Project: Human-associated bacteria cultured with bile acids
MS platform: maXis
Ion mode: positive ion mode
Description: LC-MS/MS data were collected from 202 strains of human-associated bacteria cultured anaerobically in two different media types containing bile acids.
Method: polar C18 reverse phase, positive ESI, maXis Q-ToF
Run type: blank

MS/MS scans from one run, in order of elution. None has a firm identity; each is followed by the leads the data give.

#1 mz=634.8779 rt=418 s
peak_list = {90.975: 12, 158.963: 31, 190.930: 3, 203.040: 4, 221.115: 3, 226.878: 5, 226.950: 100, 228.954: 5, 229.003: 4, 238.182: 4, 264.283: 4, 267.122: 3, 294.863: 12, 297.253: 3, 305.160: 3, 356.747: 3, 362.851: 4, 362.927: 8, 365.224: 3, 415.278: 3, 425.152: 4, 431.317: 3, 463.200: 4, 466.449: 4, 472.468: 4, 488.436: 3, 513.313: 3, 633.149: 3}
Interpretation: Likely inorganic or metal-containing ion.

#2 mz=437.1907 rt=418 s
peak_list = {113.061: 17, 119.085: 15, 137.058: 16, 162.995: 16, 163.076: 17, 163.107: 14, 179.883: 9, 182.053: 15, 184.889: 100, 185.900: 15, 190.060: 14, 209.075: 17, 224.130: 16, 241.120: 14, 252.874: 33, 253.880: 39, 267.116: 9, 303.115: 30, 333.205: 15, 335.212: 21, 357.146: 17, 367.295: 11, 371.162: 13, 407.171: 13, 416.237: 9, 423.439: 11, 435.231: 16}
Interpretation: Small ions: 163.107 C6H15N2O3+, 119.085 C9H11+.

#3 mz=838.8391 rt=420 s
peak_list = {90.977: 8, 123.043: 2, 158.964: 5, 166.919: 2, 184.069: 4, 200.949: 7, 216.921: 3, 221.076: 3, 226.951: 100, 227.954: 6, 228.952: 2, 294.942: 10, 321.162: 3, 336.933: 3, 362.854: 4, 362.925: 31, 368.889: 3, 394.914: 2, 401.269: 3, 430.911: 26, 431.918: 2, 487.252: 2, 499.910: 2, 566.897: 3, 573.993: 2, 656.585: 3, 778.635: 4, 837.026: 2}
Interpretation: Likely salt cluster ion: C9H8O17F12P2Na7+.

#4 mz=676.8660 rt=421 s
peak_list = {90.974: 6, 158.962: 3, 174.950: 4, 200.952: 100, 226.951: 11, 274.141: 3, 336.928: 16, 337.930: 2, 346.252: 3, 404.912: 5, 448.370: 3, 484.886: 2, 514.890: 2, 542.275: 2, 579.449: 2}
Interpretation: Likely inorganic or metal-containing ion.

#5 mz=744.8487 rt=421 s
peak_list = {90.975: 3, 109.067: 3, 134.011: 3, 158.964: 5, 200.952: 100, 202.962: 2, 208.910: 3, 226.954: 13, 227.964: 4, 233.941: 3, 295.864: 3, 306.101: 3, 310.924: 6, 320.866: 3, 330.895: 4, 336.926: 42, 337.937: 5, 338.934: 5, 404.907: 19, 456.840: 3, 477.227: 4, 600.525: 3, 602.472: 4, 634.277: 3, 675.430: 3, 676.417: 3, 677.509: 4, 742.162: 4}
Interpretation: Likely salt cluster ion: C8H13O22PNa11+.
